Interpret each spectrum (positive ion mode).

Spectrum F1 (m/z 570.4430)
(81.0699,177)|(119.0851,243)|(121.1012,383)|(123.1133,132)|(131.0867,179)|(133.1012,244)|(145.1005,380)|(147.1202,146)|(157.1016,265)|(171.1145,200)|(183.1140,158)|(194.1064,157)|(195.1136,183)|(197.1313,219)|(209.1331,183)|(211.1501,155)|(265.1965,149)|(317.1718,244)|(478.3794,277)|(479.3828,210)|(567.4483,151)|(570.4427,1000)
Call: Low-mass fragments fit 157.1016 C12H13+, 133.1012 C10H13+, 121.1012 C9H13+, 119.0851 C9H11+, 81.0699 C6H9+. It comes off at 523 s.

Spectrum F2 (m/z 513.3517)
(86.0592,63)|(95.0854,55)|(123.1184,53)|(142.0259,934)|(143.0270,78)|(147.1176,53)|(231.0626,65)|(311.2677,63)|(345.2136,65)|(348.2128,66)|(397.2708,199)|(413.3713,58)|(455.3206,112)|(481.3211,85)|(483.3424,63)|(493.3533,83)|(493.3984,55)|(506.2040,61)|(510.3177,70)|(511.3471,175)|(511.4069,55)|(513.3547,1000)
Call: Low-mass fragments fit 147.1176 C11H15+, 95.0854 C7H11+. It comes off at 436 s.

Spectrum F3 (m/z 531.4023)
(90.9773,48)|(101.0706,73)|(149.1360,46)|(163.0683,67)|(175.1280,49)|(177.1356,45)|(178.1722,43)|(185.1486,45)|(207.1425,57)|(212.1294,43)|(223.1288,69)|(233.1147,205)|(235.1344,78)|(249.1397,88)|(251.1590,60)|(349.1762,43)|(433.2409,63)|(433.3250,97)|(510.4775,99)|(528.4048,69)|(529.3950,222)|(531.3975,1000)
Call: Low-mass fragments fit 101.0706 C4H9N2O+. It comes off at 541 s.

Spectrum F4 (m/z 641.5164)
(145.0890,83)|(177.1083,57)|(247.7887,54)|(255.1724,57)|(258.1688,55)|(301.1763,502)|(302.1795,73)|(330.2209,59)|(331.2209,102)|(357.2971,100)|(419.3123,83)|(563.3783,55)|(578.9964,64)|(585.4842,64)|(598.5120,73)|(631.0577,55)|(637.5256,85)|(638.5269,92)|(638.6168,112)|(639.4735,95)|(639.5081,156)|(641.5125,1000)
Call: Losses from the precursor: HNCO to 598.5120. It comes off at 622 s.

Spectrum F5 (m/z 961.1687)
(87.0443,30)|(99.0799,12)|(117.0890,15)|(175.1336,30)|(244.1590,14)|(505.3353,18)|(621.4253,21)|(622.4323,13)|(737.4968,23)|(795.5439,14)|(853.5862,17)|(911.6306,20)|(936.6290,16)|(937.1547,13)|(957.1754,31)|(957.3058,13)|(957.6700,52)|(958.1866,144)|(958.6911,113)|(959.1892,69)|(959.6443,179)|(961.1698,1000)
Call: Low-mass fragments fit 87.0443 C4H7O2+. It comes off at 587 s.

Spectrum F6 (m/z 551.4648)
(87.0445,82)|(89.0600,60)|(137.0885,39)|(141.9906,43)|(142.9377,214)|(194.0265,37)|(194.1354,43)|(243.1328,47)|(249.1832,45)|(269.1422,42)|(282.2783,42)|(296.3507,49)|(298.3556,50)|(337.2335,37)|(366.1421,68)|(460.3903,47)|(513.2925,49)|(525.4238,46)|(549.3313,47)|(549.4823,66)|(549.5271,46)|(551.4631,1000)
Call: Low-mass fragments fit 89.0600 C4H9O2+, 87.0445 C4H7O2+. Possible markers: 89.0600 (polyethylene glycol unit). It comes off at 607 s.

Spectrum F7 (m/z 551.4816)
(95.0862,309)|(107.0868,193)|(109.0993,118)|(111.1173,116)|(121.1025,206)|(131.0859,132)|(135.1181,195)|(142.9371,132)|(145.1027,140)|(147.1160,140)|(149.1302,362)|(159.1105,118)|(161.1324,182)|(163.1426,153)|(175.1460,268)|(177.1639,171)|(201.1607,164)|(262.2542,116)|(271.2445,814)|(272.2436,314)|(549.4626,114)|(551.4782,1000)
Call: Low-mass fragments fit 161.1324 C12H17+, 131.0859 C10H11+, 111.1173 C8H15+, 95.0862 C7H11+. It comes off at 593 s.

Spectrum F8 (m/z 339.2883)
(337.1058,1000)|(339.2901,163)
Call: Ion formula probably C19H40NaO3+. Another ion of the same compound would help confirm this. Some main peaks are unassigned, so the spectrum may be mixed. It comes off at 449 s.

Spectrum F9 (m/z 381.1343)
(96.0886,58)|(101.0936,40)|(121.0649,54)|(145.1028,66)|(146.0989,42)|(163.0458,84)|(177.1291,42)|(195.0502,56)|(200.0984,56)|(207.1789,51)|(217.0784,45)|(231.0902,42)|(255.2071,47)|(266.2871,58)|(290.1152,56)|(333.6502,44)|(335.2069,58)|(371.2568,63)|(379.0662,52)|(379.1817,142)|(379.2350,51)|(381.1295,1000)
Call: Low-mass fragments fit 121.0649 C8H9O+. It comes off at 308 s.

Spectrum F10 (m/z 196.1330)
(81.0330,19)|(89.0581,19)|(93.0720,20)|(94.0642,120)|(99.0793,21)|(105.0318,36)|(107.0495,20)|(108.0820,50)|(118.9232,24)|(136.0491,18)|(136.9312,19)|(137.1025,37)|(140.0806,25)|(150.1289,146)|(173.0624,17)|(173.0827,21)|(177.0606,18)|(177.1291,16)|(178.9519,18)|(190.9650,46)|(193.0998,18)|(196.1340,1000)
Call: Composition C11H18NO2+; not identified further. It comes off at 269 s.

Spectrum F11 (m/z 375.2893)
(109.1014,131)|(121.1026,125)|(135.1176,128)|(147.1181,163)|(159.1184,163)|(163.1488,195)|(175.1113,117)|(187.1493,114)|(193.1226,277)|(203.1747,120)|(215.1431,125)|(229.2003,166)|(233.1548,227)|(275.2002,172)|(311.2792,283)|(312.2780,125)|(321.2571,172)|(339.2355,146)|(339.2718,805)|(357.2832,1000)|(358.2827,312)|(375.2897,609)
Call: Composition C24H39O3+; not identified further. It comes off at 582 s.

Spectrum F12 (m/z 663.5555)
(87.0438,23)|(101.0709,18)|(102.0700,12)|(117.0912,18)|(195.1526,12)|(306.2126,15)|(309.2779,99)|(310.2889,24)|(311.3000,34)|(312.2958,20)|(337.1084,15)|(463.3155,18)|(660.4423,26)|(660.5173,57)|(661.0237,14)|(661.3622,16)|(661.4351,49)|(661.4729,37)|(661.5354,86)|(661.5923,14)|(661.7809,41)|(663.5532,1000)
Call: Ion formula probably C41H75O6+. It comes off at 649 s.

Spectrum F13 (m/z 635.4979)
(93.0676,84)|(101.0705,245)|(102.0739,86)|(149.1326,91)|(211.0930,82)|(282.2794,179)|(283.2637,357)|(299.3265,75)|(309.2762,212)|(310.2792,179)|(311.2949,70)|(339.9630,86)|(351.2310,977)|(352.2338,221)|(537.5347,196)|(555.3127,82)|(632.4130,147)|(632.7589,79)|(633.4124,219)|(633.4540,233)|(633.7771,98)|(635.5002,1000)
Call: Low-mass fragments fit 149.1326 C11H17+, 101.0705 C4H9N2O+. It comes off at 629 s.

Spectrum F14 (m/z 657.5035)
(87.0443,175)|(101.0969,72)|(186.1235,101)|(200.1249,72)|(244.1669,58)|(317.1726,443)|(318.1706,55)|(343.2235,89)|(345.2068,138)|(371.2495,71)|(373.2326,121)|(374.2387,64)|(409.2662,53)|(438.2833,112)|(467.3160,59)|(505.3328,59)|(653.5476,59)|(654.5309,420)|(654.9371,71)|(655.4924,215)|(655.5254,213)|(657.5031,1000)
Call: Low-mass fragments fit 101.0969 C6H13O+, 87.0443 C4H7O2+. It comes off at 604 s.

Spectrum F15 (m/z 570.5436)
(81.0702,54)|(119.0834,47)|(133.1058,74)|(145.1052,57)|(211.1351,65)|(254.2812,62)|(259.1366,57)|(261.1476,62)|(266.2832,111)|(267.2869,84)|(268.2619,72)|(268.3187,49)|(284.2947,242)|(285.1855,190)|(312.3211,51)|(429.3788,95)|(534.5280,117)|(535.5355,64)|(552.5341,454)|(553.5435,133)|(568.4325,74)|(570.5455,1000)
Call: Ion C35H72NO4+, likely [M+H]+ of C35H71NO4; structure open. It comes off at 581 s.

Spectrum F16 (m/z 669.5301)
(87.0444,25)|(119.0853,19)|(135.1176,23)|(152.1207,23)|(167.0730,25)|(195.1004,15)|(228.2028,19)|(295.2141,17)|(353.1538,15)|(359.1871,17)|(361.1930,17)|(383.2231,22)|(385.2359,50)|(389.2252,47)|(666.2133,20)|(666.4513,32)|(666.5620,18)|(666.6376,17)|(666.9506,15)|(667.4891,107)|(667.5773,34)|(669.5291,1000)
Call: Low-mass fragments fit 135.1176 C10H15+, 119.0853 C9H11+, 87.0444 C4H7O2+. It comes off at 574 s.

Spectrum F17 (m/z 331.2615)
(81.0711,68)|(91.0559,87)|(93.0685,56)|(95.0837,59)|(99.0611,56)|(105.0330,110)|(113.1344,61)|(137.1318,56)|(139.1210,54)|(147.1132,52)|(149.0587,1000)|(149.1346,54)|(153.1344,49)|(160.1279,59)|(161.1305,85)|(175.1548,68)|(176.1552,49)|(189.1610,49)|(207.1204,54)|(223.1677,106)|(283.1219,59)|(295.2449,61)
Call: Composition C22H35O2+; not identified further. A better scan would help confirm this. It comes off at 437 s.

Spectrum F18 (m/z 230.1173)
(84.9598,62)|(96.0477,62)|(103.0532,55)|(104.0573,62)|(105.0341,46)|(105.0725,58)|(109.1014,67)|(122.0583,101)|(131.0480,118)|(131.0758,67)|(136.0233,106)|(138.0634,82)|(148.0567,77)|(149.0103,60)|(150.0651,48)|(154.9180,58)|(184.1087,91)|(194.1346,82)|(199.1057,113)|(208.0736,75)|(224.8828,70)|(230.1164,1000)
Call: Ion formula probably C14H16NO2+. A better scan would help confirm this. It comes off at 270 s.

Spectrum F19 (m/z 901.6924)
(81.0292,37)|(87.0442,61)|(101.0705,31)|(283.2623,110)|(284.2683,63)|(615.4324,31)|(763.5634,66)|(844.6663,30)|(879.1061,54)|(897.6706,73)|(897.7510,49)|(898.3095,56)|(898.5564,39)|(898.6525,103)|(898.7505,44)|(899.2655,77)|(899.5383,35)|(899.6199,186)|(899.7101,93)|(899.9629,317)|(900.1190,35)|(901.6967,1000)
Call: Low-mass fragments fit 101.0705 C4H9N2O+, 87.0442 C4H7O2+. It comes off at 625 s.

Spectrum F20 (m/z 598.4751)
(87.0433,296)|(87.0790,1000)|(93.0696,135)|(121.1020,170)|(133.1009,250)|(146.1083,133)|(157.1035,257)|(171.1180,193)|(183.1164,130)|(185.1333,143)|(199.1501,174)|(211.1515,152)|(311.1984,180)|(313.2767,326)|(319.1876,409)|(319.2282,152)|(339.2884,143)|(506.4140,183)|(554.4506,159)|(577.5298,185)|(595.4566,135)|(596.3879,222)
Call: Low-mass fragments fit 133.1009 C10H13+, 121.1020 C9H13+, 93.0696 C7H9+. It comes off at 573 s.

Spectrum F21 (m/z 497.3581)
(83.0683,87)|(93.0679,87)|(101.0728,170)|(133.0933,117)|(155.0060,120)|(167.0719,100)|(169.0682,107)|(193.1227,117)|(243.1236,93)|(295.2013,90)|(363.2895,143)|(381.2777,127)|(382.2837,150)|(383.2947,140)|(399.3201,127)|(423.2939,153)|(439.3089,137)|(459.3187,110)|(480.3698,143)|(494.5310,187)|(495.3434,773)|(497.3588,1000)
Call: Candidate ion formulas, none certain: C27H49N2O6+ 0.12. It comes off at 477 s.

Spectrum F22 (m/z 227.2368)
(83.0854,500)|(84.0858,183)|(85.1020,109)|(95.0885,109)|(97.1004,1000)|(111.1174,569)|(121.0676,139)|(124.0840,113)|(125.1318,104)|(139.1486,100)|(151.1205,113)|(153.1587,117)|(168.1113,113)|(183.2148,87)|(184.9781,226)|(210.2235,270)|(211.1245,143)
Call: Ion C15H31O+, likely [M+H]+ of C15H30O; structure open. It comes off at 432 s.
Peak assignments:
83.0854 C6H11+ (loss of C9H20O)
85.1020 C6H13+ (loss of C9H18O)
97.1004 C7H13+ (loss of C8H18O)
111.1174 C8H15+ (loss of C7H16O)
125.1318 C9H17+ (loss of C6H14O)
139.1486 C10H19+ (loss of C5H12O)

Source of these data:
Organism or sample type: Homo sapiens
MS platform: maXis
Material: feces
Dataset: Danone fermentation study
Repository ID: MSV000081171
